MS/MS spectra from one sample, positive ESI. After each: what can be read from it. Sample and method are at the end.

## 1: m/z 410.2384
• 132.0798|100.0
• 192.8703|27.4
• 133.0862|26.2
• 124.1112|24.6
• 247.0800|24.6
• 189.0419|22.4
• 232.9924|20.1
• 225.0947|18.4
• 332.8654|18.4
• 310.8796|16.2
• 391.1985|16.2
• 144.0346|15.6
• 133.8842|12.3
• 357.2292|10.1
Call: Tentatively CCC(C)C(NC(=O)C1Cc2ccccc2CN1)C(=O)NCc1ccc(OC)cc1 or a related isomer (C24H31N3O3, [M+H]+). A better scan would help confirm this. Elutes at 193 s.
Chance of each structure for C24H31N3O3 [M+H]+: 0.27 CCC(C)C(NC(=O)C1Cc2ccccc2CN1)C(=O)NCc1ccc(OC)cc1; 0.19 COc1ccc(CNC(=O)C(CC(C)C)NC(=O)C2Cc3ccccc3CN2)cc1; 0.04 COc1ccccc1CNC(=O)C(CC(C)C)NC(=O)C1Cc2ccccc2CN1; 0.50 other

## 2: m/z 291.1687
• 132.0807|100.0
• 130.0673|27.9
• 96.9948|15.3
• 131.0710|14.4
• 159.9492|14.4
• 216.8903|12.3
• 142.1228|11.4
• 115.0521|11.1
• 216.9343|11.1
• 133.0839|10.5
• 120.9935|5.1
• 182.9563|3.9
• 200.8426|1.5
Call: Ion C16H23N2O3+, likely [M+H]+ of C16H22N2O3; structure open. Likely class: Carboxylic acids and derivatives. Elutes at 197 s.
Chance of each structure for C16H22N2O3 [M+H]+: 0.14 CC(C)CC(NC(=O)C1Cc2ccccc2CN1)C(=O)O; 0.06 CCC(C)C(NC(=O)C1Cc2ccccc2CN1)C(=O)O; 0.80 other

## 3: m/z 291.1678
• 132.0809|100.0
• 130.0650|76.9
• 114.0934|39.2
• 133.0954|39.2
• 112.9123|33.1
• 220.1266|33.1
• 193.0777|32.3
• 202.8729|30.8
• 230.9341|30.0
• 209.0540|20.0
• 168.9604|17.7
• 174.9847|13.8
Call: Ion formula probably C16H23N2O3+. A better scan would help confirm this. Elutes at 198 s.
Chance of each structure for C16H22N2O3 [M+H]+: 0.09 CC(C)CC(NC(=O)C1Cc2ccccc2CN1)C(=O)O; 0.04 CCC(C)C(NC(=O)C1Cc2ccccc2CN1)C(=O)O; 0.87 other

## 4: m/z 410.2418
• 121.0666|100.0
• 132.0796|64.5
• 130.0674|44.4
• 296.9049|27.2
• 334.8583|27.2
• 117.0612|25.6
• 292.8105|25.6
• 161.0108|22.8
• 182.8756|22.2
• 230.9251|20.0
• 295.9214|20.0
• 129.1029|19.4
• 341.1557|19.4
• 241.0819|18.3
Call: Tentatively CCC(C)C(NC(=O)C1Cc2ccccc2CN1)C(=O)NCc1ccc(OC)cc1 or a related isomer (C24H31N3O3, [M+H]+). Some main peaks are unassigned, so the spectrum may be mixed. Elutes at 201 s.

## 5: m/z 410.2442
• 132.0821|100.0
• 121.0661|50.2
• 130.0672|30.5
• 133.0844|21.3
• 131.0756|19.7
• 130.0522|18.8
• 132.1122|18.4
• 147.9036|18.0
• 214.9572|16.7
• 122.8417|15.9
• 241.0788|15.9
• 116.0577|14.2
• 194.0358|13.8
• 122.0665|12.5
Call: Tentatively CCC(C)C(NC(=O)C1Cc2ccccc2CN1)C(=O)NCc1ccc(OC)cc1 or a related isomer (C24H31N3O3, [M+H]+). Likely class: Carboxylic acids and derivatives. Elutes at 206 s.
Chance of each structure for C24H31N3O3 [M+H]+: 0.17 COc1ccc(CNC(=O)C(CC(C)C)NC(=O)C2Cc3ccccc3CN2)cc1; 0.09 CCC(C)C(NC(=O)C1Cc2ccccc2CN1)C(=O)NCc1ccc(OC)cc1; 0.04 COc1ccccc1CNC(=O)C(CC(C)C)NC(=O)C1Cc2ccccc2CN1; 0.70 other

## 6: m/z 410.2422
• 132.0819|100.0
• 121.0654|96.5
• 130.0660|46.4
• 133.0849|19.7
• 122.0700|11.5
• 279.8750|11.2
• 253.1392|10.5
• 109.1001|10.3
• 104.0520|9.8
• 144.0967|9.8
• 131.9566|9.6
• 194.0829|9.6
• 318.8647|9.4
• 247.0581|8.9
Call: [M+H]+ of C24H31N3O3; probably CCC(C)C(NC(=O)C1Cc2ccccc2CN1)C(=O)NCc1ccc(OC)cc1 or a near isomer. Likely class: Carboxylic acids and derivatives. Elutes at 216 s.
Chance of each structure for C24H31N3O3 [M+H]+: 0.29 COc1ccc(CNC(=O)C(CC(C)C)NC(=O)C2Cc3ccccc3CN2)cc1; 0.26 CCC(C)C(NC(=O)C1Cc2ccccc2CN1)C(=O)NCc1ccc(OC)cc1; 0.11 COc1ccccc1CNC(=O)C(CC(C)C)NC(=O)C1Cc2ccccc2CN1; 0.04 CCC(C)C(NC(=O)C1Cc2ccccc2CN1)C(=O)NCc1ccccc1OC; 0.30 other

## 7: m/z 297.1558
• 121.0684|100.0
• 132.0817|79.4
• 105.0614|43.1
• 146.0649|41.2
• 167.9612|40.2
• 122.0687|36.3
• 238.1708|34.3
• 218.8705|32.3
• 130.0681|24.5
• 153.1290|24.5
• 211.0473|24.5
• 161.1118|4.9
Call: Composition C18H21N2O2+; not identified further. A better scan would help confirm this. Some main peaks are unassigned, so the spectrum may be mixed. Elutes at 216 s.

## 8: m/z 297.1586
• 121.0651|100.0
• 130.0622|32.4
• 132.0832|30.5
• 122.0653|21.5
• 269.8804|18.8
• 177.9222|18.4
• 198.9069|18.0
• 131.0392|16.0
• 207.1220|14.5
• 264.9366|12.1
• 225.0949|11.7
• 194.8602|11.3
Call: Likely COc1ccc(CNC(=O)C2Cc3ccccc3CN2)cc1 (C18H20N2O2, [M+H]+). Some main peaks are unassigned, so the spectrum may be mixed. Elutes at 218 s.

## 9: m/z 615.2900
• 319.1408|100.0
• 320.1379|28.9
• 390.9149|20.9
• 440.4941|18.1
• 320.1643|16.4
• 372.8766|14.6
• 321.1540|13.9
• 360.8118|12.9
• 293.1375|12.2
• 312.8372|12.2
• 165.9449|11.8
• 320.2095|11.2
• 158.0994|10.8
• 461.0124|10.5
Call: [2M+Na]+ of C18H20N2O2; best candidate, uncertain: COc1ccc(CNC(=O)C2Cc3ccccc3CN2)cc1. This ion alone may not settle the call. Elutes at 221 s.

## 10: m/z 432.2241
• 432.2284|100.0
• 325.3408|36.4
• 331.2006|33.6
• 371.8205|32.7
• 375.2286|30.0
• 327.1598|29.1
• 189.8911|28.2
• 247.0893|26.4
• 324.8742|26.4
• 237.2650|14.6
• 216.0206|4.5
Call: Composition C24H31N3NaO3+; not identified further. This ion alone may not settle the call. Elutes at 223 s.

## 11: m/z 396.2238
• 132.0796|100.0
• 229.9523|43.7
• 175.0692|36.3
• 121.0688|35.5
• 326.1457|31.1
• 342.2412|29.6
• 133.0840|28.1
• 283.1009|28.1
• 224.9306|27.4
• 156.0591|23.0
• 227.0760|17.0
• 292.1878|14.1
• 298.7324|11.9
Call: Ion formula probably C23H30N3O3+. A better scan would help confirm this. Some main peaks are unassigned, so the spectrum may be mixed. Elutes at 228 s.

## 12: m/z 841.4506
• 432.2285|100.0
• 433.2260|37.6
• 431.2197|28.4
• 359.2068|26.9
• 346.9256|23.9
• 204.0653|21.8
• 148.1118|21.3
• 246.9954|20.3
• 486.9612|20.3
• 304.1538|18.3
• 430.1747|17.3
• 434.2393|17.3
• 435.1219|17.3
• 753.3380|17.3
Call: Ion C48H62N6NaO6+, likely [2M+Na]+ of C24H31N3O3; structure open. This ion alone may not settle the call. Elutes at 230 s.

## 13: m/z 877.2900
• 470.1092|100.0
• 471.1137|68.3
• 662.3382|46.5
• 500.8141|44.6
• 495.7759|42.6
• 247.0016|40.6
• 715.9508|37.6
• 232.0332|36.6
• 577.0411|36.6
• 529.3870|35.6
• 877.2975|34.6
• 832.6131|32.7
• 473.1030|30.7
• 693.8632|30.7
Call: Ion formula probably C46H45N4O14+. This ion alone may not settle the call. Elutes at 232 s.

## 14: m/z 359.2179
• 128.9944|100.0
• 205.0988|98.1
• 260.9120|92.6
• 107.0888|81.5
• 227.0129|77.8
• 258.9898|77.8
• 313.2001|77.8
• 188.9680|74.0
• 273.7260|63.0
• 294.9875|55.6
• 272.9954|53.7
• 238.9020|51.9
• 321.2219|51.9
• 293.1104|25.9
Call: Composition C20H32NaO4+; not identified further. This ion alone may not settle the call. Some main peaks are unassigned, so the spectrum may be mixed. Elutes at 234 s.

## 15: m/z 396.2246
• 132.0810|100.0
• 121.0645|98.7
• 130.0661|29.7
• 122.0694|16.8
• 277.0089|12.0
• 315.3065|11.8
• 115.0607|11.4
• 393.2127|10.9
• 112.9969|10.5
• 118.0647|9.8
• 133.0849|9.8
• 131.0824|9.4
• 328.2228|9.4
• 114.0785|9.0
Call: Ion C23H30N3O3+, likely [M+H]+ of C23H29N3O3; structure open. Likely class: Carboxylic acids and derivatives. Elutes at 234 s.
Chance of each structure for C23H29N3O3 [M+H]+: 0.20 COc1ccc(CNC(=O)C(NC(=O)C2Cc3ccccc3CN2)C(C)C)cc1; 0.18 COc1ccccc1CNC(=O)C(NC(=O)C1Cc2ccccc2CN1)C(C)C; 0.62 other

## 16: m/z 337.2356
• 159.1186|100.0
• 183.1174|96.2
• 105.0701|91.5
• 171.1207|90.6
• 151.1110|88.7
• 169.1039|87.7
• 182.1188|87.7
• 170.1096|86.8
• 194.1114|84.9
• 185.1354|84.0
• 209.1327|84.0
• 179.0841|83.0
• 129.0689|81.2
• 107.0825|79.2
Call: Composition C20H33O4+; not identified further. Some main peaks are unassigned, so the spectrum may be mixed. Elutes at 235 s.

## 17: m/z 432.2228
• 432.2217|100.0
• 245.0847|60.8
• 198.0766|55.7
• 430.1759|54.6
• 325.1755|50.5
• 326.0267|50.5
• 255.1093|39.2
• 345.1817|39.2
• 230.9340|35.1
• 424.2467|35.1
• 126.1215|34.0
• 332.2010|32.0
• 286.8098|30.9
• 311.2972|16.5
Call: Composition C24H31N3NaO3+; not identified further. This ion alone may not settle the call. Elutes at 236 s.

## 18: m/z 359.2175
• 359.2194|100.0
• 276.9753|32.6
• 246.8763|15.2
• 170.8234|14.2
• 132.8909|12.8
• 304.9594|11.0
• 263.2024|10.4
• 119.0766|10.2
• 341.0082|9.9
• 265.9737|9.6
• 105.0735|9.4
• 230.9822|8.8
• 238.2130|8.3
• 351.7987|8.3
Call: Composition C20H32NaO4+; not identified further. This ion alone may not settle the call. Elutes at 237 s.

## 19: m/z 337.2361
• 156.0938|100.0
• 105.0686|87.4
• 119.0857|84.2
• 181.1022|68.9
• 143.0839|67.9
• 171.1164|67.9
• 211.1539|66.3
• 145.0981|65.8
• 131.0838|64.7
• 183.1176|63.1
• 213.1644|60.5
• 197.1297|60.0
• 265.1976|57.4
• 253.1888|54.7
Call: Ion C20H33O4+, likely [M+H]+ of C20H32O4; structure open. Some main peaks are unassigned, so the spectrum may be mixed. Elutes at 237 s.

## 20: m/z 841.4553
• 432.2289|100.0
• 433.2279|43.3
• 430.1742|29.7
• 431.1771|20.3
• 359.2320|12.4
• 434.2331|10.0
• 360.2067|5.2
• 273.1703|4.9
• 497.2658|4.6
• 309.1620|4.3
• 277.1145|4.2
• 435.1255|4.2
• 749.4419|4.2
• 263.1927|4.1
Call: Ion C48H62N6NaO6+, likely [2M+Na]+ of C24H31N3O3; structure open. This ion alone may not settle the call. Elutes at 237 s.

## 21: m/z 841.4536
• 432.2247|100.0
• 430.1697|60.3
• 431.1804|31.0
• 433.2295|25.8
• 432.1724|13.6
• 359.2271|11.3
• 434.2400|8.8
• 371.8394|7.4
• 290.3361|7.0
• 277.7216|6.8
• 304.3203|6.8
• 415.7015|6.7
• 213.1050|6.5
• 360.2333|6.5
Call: Ion C48H62N6NaO6+, likely [2M+Na]+ of C24H31N3O3; structure open. This ion alone may not settle the call. Elutes at 239 s.

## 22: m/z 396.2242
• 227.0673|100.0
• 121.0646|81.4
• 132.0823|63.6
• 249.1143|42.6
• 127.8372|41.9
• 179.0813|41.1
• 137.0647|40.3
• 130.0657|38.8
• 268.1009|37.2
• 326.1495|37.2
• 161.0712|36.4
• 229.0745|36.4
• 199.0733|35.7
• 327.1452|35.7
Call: Ion C23H30N3O3+, likely [M+H]+ of C23H29N3O3; structure open. A better scan would help confirm this. Elutes at 239 s.
Chance of each structure for C23H29N3O3 [M+H]+: 0.30 COc1ccc(CNC(=O)C(NC(=O)C2Cc3ccccc3CN2)C(C)C)cc1; 0.21 COc1ccccc1CNC(=O)C(NC(=O)C1Cc2ccccc2CN1)C(C)C; 0.49 other

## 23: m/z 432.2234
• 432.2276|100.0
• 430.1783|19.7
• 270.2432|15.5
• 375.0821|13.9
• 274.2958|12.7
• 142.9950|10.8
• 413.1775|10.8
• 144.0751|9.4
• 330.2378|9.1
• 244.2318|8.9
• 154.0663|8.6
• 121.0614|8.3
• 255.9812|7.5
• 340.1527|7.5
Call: Ion formula probably C24H31N3NaO3+. This ion alone may not settle the call. Elutes at 244 s.

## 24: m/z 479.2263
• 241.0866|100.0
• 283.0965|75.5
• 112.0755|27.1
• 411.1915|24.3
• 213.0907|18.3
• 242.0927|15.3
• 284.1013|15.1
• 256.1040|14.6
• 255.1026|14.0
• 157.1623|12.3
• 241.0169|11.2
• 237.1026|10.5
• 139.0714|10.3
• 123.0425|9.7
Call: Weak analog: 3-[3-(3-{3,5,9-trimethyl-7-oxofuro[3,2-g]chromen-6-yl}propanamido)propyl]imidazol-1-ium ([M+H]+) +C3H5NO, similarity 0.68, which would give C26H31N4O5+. Elutes at 248 s.

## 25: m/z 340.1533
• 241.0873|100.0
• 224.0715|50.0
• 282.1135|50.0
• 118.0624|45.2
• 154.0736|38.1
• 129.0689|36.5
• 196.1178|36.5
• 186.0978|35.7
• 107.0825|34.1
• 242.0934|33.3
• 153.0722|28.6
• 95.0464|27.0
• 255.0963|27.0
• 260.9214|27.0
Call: Ion C20H22NO4+, likely [M+H]+ of C20H21NO4; structure open. Elutes at 251 s.
Chance of each structure for C20H21NO4 [M+H]+: 0.14 Cc1oc2cc3oc(=O)c(CCC(=O)NC4CC4)c(C)c3cc2c1C; 0.09 Cc1coc2c(C)c3oc(=O)c(CCC(=O)NC4CC4)c(C)c3cc12; 0.04 C=CCNC(=O)CCc1c(C)c2cc3c(C)c(C)oc3cc2oc1=O; 0.73 other

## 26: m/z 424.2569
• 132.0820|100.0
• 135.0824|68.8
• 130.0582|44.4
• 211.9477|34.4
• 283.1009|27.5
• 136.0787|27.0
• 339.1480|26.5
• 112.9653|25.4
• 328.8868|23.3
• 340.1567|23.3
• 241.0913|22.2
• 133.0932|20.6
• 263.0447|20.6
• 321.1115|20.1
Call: Ion formula probably C25H34N3O3+. Some main peaks are unassigned, so the spectrum may be mixed. Elutes at 254 s.

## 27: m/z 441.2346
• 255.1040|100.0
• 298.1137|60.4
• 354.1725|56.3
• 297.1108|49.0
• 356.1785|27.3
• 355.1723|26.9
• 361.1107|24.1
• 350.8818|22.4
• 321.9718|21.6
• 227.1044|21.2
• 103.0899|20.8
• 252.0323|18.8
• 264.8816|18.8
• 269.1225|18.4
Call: Likely Cc1oc2c(C)c3oc(=O)c(CCC(=O)NCCCN4CCOCC4)c(C)c3cc2c1C (C25H32N2O5, [M+H]+). Elutes at 258 s.

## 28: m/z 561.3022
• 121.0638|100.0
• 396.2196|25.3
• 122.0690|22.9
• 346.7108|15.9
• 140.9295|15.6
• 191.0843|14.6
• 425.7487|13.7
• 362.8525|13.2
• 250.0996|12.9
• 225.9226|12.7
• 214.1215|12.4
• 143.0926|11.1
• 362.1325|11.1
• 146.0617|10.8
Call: Formula candidates: C26H45N2O11+ (score 0.12, explains 60%). Elutes at 272 s.

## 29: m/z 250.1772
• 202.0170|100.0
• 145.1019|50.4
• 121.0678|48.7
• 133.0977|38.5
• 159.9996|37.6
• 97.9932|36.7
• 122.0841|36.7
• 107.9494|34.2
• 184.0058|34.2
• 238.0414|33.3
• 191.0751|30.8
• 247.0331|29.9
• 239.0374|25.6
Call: Ion formula probably C13H25NNaO2+. This ion alone may not settle the call. Some main peaks are unassigned, so the spectrum may be mixed. Elutes at 278 s.

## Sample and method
Acquired on: maXis
Preparation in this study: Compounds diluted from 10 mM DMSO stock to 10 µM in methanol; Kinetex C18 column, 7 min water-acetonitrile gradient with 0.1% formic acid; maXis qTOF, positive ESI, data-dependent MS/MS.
Material: natural product library compound MLS001157935
Run type: standard
Method: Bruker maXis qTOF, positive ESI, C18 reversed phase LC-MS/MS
Study: NIH Natural Products Library
